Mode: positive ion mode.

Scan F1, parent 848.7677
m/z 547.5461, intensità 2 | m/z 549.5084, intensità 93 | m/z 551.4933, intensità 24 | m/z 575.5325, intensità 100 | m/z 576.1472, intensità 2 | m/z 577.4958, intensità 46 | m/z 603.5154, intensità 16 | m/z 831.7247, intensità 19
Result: The ion is C53H102NO6+. This scan alone may not settle the call. It comes off at 1655 s.

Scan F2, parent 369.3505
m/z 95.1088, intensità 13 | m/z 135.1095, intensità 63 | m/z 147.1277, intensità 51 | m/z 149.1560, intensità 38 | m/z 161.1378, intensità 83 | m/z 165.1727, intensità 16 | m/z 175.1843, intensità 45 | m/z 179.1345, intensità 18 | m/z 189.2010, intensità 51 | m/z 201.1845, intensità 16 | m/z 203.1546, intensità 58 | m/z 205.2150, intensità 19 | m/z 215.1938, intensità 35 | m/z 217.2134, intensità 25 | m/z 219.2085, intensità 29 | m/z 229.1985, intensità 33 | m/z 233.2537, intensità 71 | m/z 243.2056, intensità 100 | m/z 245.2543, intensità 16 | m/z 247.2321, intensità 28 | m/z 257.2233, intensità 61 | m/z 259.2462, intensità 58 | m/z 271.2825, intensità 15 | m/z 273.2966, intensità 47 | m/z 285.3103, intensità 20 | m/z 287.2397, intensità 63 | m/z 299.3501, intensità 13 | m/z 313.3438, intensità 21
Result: Best ion formula, uncertain: C27H45+. This scan alone may not settle the call. Some main peaks are unassigned, so the spectrum may be mixed. It comes off at 1656 s.

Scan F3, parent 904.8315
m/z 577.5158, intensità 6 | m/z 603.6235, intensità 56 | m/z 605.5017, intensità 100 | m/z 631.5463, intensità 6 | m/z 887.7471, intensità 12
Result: Best ion formula, uncertain: C57H110NO6+. Class: Glycerolipids. (p = 0.85). It comes off at 1710 s.
Peaks: 605.5017: C37H67NO5+•

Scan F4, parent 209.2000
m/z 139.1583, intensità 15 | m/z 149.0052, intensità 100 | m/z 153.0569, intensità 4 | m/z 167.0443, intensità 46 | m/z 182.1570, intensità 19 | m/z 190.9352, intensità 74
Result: Best ion formula, uncertain: C13H25N2+. This scan alone may not settle the call. Some main peaks are unassigned, so the spectrum may be mixed. It comes off at 1676 s.

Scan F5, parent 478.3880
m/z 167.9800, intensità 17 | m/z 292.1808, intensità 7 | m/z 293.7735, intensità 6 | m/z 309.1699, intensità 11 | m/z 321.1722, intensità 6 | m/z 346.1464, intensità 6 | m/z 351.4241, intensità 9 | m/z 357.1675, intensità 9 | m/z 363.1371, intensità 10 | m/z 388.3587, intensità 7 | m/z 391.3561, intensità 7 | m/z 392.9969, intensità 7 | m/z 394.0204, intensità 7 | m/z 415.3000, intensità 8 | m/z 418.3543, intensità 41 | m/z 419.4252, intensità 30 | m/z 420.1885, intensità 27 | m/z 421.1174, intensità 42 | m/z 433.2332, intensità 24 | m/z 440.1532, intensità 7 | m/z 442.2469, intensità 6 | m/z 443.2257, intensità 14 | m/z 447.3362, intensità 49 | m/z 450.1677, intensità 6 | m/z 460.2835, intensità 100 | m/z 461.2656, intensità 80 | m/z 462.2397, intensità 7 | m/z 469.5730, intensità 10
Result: Best ion formula, uncertain: C29H52NO4+. Some main peaks are unassigned, so the spectrum may be mixed. It comes off at 1729 s.

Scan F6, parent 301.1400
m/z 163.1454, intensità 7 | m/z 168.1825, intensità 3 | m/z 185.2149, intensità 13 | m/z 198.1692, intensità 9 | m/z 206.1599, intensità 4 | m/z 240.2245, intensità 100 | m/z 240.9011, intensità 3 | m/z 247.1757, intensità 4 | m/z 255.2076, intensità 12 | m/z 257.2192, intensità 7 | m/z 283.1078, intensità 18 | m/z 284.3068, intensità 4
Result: The ion is C16H22NaO4+. This scan alone may not settle the call. It comes off at 1646 s.

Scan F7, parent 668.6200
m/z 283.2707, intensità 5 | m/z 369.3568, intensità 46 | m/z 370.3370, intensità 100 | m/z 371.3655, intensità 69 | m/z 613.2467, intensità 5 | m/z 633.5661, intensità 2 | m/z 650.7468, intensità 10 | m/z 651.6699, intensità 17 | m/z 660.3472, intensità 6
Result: Best ion formula, uncertain: C41H82NO5+. This scan alone may not settle the call. Some main peaks are unassigned, so the spectrum may be mixed. It comes off at 1701 s.

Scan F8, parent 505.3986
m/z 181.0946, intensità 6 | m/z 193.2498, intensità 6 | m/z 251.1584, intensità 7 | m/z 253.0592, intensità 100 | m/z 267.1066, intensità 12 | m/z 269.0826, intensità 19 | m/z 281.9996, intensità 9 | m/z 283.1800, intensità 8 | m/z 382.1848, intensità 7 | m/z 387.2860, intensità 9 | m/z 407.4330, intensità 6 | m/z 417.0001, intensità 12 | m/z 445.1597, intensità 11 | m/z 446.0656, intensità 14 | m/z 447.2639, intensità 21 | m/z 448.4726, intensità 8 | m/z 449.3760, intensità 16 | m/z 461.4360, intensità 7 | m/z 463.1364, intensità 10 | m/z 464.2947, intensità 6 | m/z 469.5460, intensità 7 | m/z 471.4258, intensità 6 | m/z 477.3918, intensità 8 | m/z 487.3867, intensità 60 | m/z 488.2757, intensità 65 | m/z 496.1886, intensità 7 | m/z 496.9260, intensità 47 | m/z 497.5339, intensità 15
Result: Best ion formula, uncertain: C30H53N2O4+. It comes off at 1661 s.

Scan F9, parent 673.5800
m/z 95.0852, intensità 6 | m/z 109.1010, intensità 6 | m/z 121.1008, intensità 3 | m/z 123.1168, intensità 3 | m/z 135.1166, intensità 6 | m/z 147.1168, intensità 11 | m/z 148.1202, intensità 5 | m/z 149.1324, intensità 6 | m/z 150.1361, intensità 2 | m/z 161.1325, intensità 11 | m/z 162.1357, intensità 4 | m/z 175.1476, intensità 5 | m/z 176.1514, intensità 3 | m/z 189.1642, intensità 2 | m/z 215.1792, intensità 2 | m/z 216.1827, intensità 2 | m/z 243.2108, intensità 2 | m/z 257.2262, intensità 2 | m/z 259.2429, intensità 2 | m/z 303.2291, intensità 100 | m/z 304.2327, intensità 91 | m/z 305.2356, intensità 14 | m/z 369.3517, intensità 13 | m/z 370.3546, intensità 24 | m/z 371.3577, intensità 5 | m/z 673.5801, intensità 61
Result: By mass alone: 161.1325 C12H17+, 149.1324 C11H17+, 147.1168 C11H15+, 135.1166 C10H15+, 109.1010 C8H13+, 95.0852 C7H11+. It comes off at 1703 s.

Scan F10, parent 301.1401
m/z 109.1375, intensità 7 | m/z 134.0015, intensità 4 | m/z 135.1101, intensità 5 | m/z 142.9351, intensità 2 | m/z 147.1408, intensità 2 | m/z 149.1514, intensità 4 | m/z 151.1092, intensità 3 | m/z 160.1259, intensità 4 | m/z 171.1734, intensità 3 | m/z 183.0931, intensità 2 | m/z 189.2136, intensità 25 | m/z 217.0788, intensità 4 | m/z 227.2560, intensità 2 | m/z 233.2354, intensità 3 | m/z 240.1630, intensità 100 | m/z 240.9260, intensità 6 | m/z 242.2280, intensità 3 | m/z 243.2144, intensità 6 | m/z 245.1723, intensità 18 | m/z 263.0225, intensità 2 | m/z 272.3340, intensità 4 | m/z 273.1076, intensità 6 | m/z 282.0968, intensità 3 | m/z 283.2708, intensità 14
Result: The ion is C16H22NaO4+. This ion alone may not settle the call. It comes off at 1685 s.

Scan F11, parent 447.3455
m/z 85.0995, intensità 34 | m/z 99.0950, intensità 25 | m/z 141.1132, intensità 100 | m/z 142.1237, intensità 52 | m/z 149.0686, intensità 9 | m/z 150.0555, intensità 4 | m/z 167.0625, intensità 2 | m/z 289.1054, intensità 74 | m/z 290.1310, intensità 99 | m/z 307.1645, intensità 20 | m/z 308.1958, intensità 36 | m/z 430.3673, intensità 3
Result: Best ion formula, uncertain: C28H47O4+. This scan alone may not settle the call. Some main peaks are unassigned, so the spectrum may be mixed. It comes off at 1715 s.

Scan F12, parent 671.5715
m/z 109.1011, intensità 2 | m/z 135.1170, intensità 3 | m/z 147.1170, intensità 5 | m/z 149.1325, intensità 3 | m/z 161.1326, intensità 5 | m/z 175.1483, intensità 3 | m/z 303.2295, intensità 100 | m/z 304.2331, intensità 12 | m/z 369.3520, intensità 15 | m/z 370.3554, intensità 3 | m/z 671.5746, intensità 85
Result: A weak lead: CE 18:2, C45H76O2, [M+Na]+. (p = 0.58). It comes off at 1699 s.
Peaks: 147.1170: C11H15+; 161.1326: C12H17+; 303.2295: C18H32NaO2+; 369.3520: C27H45+; 671.5746: precursor

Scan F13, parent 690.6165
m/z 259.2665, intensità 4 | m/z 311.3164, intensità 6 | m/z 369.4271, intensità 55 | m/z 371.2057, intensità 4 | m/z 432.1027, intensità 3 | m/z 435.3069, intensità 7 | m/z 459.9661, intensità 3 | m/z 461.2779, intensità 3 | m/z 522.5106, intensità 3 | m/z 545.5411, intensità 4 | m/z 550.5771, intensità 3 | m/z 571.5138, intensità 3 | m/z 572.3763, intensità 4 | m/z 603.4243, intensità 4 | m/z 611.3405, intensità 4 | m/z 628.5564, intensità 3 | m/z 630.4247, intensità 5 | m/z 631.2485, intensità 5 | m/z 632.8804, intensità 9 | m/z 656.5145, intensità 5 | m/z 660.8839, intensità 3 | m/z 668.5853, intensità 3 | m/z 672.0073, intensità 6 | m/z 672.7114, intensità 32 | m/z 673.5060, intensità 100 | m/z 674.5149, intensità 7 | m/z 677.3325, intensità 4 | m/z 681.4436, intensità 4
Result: Best ion formula, uncertain: C47H80NO2+. This scan alone may not settle the call. It comes off at 1691 s.

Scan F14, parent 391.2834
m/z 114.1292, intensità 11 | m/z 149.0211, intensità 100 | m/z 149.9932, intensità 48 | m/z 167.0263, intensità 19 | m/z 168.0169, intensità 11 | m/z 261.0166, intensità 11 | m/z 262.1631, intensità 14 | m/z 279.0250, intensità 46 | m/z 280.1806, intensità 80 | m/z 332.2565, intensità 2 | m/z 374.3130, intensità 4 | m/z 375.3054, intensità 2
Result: Best ion formula, uncertain: C24H39O4+. This scan alone may not settle the call. Some main peaks are unassigned, so the spectrum may be mixed. It comes off at 1733 s.

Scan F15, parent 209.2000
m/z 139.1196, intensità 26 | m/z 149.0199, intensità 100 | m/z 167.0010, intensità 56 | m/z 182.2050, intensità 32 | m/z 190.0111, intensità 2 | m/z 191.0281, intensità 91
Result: Best ion formula, uncertain: C13H25N2+. This scan alone may not settle the call. Some main peaks are unassigned, so the spectrum may be mixed. It comes off at 1712 s.

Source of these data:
Acquired on: LTQ Velos ETD
Method: LC-MS/MS lipidomics, positive mode
Run type: pooled QC
Title: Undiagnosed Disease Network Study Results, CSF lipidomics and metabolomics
